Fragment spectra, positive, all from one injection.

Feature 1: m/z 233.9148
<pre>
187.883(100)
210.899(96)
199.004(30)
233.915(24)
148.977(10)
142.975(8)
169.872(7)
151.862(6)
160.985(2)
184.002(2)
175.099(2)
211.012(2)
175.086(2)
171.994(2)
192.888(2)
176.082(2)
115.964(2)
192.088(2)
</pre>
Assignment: Reads as inorganic or metal-containing ion. Estimated probability 0.80. RT 12.8 min.

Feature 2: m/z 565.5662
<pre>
310.310(100) C20H40NO+
282.279(97) C18H36NO+
281.295(29) C18H37N2+
309.326(26)
299.306(23) C18H39N2O+
327.337(20)
565.566(14) C36H73N2O2+ precursor
514.229(2)
541.086(2)
108.002(2)
413.928(1)
328.258(1)
198.013(1)
133.086(1)
85.978(1)
</pre>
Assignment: [M+H]+ of C36H72N2O2; probably N-[2-(hexadecanoylamino)ethyl]octadecanamide, CCCCCCCCCCCCCCCCCC(=O)NCCNC(=O)CCCCCCCCCCCCCCC or a near isomer. Likely class: Fatty Acyls. Estimated probability 0.73. RT 12.1 min.
Ranked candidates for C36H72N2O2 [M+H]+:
N-[2-(hexadecanoylamino)ethyl]octadecanamide, CCCCCCCCCCCCCCCCCC(=O)NCCNC(=O)CCCCCCCCCCCCCCC, p=0.73
not listed, p=0.27

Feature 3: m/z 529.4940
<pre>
270.279(100) C17H36NO+
242.211(48) C14H28NO2+
497.467(11)
288.289(11) C17H38NO2+
210.185(10) C13H24NO+
95.086(3)
225.184(3)
88.076(3)
81.070(2)
175.149(2)
102.092(2)
109.101(2)
529.500(2) C31H65N2O4+ precursor
83.086(1)
119.086(1)
193.159(1)
133.101(1)
</pre>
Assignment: Tentative composition C31H65N2O4+. Estimated probability 0.53. RT 12.5 min.

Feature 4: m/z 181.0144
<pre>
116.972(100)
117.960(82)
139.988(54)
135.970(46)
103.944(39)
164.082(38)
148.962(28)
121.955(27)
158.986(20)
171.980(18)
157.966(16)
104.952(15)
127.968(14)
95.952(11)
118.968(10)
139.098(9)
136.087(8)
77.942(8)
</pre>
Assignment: Reads as inorganic or metal-containing ion. Estimated probability 0.80. RT 13.0 min.

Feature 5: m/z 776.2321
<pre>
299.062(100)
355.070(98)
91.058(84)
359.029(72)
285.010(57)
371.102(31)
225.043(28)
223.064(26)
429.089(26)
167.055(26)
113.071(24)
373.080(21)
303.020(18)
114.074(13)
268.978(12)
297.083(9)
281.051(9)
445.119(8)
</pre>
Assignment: Reads as siloxane background ion. Estimated probability 0.95. RT 12.4 min.

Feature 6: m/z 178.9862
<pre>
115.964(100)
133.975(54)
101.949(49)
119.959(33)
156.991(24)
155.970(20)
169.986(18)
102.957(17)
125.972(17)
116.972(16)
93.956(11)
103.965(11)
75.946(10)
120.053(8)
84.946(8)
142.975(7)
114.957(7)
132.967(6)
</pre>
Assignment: Reads as inorganic or metal-containing ion. Estimated probability 0.80. RT 13.0 min.

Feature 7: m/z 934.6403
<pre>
415.175(100) C23H27O7+
471.238(80) C27H35O7+
527.301(80) C31H43O7+
163.112(50) C11H15O+
219.174(44) C15H23O+ (piece *Cc1cc(C(C)(C)C)c(O)c(C(C)(C)C)c1)
581.238(28) C32H37O10+
563.227(25)
637.301(23) C36H45O10+
675.352(23)
731.415(22)
107.049(21) C7H7O+ hydroxybenzyl
83.050(19) C5H7O+
619.290(17)
149.060(17) C9H9O2+
583.363(11) C35H51O7+
693.363(10) C40H53O10+
639.425(8)
205.122(6) C13H17O2+
</pre>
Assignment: Likely CC(C)(C)c1cc(CCC(=O)OCC(CO)(COC(=O)CCc2cc(C(C)(C)C)c(O)c(C(C)(C)C)c2)COC(=O)CCc2cc(C(C)(C)C)c(O)c(C(C)(C)C)c2)cc(C(C)(C)C)c1O (C56H84O10, [M+NH4]+). Estimated probability 0.75. RT 11.7 min.
Ranked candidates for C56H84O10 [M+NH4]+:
CC(C)(C)c1cc(CCC(=O)OCC(CO)(COC(=O)CCc2cc(C(C)(C)C)c(O)c(C(C)(C)C)c2)COC(=O)CCc2cc(C(C)(C)C)c(O)c(C(C)(C)C)c2)cc(C(C)(C)C)c1O, p=0.75
not listed, p=0.25

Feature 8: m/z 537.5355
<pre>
282.279(100) C18H36NO+
281.295(28) C18H37N2+
299.306(22) C18H39N2O+
537.536(8) C34H69N2O2+ precursor
</pre>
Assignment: [M+H]+ of C34H68N2O2; probably N-[2-(hexadecanoylamino)ethyl]hexadecanamide, CCCCCCCCCCCCCCCC(=O)NCCNC(=O)CCCCCCCCCCCCCCC or a near isomer. Likely class: Fatty Acyls. Estimated probability 0.73. RT 11.7 min.
Ranked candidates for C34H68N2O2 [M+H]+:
N-[2-(hexadecanoylamino)ethyl]hexadecanamide, CCCCCCCCCCCCCCCC(=O)NCCNC(=O)CCCCCCCCCCCCCCC, p=0.73
2-hexyl-N-[2-(2-hexyldecanoylamino)ethyl]decanamide, CCCCCCCCC(CCCCCC)C(=O)NCCNC(=O)C(CCCCCC)CCCCCCCC, p=0.04
not listed, p=0.23

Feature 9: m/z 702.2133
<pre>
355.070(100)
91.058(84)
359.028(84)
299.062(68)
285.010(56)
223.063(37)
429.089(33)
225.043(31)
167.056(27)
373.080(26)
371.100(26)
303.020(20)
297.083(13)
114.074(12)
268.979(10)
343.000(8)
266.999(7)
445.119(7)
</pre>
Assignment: Reads as siloxane background ion. Estimated probability 0.95. RT 11.8 min.

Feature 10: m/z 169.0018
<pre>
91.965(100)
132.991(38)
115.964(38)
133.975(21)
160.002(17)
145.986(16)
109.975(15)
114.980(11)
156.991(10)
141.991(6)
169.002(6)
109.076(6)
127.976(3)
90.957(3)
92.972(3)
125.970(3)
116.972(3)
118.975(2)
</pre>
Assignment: Reads as inorganic or metal-containing ion. Estimated probability 0.80. RT 13.1 min.

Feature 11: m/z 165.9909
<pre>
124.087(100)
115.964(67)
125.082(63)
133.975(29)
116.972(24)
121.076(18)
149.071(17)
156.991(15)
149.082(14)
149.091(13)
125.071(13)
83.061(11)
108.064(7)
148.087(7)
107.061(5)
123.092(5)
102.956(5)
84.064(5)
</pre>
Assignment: Unassigned. RT 13.0 min.

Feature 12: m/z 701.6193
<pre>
384.326(100) C26H42NO+
401.353(68) C26H45N2O+
665.598(59) C44H77N2O2+
105.070(41) C8H9+
131.086(32) C10H11+
117.070(26) C9H9+
355.300(15) C25H39O+
145.101(13) C11H13+
143.086(6) C11H11+
367.299(5) C26H39O+
187.148(4) C14H19+
201.164(4) C15H21+
95.086(4) C7H11+
91.055(4) C7H7+
122.097(4) C8H12N+
159.117(4)
173.133(4)
157.101(3)
</pre>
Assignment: Tentatively CCCCCCC(O)CCCCCCCCCCC(=O)NCc1cccc(CNC(=O)CCCCCCCCCCC(O)CCCCCC)c1 or a related isomer (C44H80N2O4, [M+H]+). Likely class: Fatty Acyls. Estimated probability 0.53. RT 11.6 min.
Ranked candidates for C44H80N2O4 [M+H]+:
CCCCCCC(O)CCCCCCCCCCC(=O)NCc1cccc(CNC(=O)CCCCCCCCCCC(O)CCCCCC)c1, p=0.53
not listed, p=0.47

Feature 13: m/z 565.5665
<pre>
310.310(100) C20H40NO+
282.279(94) C18H36NO+
281.295(26) C18H37N2+
309.326(26) C20H41N2+
299.306(18) C18H39N2O+
327.338(18) C20H43N2O+
565.568(14) C36H73N2O2+ precursor
120.996(2)
547.557(1)
226.251(1)
219.071(1)
</pre>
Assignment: [M+H]+ of C36H72N2O2; probably N-[2-(hexadecanoylamino)ethyl]octadecanamide, CCCCCCCCCCCCCCCCCC(=O)NCCNC(=O)CCCCCCCCCCCCCCC or a near isomer. Estimated probability 0.73. RT 12.5 min.
Ranked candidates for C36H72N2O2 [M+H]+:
N-[2-(hexadecanoylamino)ethyl]octadecanamide, CCCCCCCCCCCCCCCCCC(=O)NCCNC(=O)CCCCCCCCCCCCCCC, p=0.73
not listed, p=0.27

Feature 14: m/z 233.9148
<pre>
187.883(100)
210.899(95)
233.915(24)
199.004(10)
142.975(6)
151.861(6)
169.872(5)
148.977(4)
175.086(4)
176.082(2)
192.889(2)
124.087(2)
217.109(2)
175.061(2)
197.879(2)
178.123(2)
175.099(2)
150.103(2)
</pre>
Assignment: Reads as inorganic or metal-containing ion. Estimated probability 0.80. RT 11.7 min.

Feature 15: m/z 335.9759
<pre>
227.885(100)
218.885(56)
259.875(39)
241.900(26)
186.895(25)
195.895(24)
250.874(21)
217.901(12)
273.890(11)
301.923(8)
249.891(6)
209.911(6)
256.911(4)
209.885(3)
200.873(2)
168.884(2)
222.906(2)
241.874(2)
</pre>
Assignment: Reads as inorganic or metal-containing ion. Estimated probability 0.80. RT 13.1 min.

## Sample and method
MS platform: Q Exactive
Study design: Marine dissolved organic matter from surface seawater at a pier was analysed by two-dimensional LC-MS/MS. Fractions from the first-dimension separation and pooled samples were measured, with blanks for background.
Run type: blank
Method: basic mobile phase
Study: 2D-DOM I
